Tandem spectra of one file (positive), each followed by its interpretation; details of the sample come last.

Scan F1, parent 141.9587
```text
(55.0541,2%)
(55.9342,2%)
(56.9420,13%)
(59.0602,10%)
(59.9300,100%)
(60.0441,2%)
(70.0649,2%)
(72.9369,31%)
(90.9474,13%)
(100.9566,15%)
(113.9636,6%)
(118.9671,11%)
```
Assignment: Likely inorganic or metal-containing ion. RT 6.8 min.

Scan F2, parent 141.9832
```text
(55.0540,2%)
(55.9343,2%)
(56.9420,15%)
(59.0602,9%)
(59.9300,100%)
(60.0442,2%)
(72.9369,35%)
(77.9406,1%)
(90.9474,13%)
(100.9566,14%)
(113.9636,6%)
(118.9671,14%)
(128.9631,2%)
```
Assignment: Likely inorganic or metal-containing ion. RT 6.8 min.

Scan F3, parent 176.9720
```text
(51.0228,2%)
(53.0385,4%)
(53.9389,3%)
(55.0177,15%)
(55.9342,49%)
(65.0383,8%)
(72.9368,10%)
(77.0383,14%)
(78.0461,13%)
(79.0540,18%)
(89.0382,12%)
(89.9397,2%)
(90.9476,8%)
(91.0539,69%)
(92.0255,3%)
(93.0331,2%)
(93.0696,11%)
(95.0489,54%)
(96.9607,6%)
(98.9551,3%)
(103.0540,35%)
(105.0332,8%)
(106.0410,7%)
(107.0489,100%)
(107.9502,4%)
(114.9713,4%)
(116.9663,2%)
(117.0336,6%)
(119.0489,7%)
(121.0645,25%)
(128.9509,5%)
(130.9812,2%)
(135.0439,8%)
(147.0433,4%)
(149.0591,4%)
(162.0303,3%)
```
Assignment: Likely inorganic or metal-containing ion. A better scan would help confirm this. RT 6.8 min.

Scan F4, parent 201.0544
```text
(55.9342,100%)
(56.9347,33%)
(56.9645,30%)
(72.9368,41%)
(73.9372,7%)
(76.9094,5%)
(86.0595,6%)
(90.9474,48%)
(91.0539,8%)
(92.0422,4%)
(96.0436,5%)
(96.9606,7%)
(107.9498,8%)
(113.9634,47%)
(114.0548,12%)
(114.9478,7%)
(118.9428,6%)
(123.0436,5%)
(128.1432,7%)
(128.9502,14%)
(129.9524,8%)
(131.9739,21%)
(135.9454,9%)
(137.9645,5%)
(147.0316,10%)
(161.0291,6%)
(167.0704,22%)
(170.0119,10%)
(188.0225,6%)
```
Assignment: Likely inorganic or metal-containing ion. RT 6.8 min.

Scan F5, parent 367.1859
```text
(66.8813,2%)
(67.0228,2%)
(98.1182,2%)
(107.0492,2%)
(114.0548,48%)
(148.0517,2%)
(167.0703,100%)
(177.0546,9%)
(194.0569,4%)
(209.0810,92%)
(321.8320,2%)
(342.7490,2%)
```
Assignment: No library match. Formula candidates: C18H27N2O6+ 0.63. Top candidate: [M+H]+ of C18H26N2O6. Assuming C18H27N2O6+: assigned ions: 209.0810 C11H13O4+, 177.0546 C10H9O3+, 167.0703 C9H11O3+, 114.0548 C5H8NO2+. RT 6.8 min.

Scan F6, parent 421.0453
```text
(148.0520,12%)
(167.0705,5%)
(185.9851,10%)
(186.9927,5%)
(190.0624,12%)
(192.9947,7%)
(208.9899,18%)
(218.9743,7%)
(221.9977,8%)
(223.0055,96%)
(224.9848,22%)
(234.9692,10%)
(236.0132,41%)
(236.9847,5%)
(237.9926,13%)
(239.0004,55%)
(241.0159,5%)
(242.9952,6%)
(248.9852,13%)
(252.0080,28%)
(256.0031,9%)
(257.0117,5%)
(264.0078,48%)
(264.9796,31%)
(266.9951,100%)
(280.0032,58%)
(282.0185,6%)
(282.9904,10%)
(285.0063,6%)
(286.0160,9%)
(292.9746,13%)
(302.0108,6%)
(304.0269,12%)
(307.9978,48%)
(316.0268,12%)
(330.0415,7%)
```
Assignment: Probably not a sample metabolite as such: iron adduct ion, FeC17H19NO8+. RT 6.8 min.

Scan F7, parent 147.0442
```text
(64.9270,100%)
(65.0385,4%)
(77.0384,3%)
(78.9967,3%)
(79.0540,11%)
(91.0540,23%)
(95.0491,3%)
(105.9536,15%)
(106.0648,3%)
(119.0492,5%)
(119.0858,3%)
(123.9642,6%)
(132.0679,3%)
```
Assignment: Ion formula C9H7O2+; adduct and structure open. A better scan would help confirm this. Some main peaks are unassigned, so the spectrum may be mixed. RT 6.9 min.

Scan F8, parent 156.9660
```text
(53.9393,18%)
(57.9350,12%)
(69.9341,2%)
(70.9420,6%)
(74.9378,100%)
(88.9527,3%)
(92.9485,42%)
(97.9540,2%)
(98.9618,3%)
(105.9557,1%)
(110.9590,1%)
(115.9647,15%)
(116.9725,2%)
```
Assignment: Likely inorganic or metal-containing ion. RT 6.9 min.

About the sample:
Species: Piper
Acquired on: Orbitrap ID-X
Preparation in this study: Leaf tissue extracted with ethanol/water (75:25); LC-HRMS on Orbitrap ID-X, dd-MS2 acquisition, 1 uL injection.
Run details: material: leaf; extract: ethanol/water 75:25; method: LC-HRMS Orbitrap ID-X, dd-MS2, 1 uL injection
Data set: Piper Plants LC-HRMS Screening
